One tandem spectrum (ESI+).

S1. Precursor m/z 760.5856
strong (>30%): 183.9638 [C2H3NO7P+] 575.5281 [C37H69NO3+•]
medium (5-30%): 619.5599 699.5211 [C39H74NO7P+•] 742.5901
ID: Likely the lipid PE 37:1 (C42H82NO8P, [M+H]+). Confidence 0.76. Observed at 2727 s.

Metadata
Source: Homo sapiens
Instrument: LTQ Orbitrap Velos
Preparation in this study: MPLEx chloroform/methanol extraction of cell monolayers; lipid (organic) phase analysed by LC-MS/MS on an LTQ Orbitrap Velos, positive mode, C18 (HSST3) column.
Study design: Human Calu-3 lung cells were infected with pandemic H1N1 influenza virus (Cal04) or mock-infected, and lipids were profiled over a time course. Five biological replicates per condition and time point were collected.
Treatment: mock infection
Material: cultured lung cells, lipid extract
Extract: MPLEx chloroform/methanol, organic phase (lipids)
Time: 12 h
Strain: Calu-3
Method: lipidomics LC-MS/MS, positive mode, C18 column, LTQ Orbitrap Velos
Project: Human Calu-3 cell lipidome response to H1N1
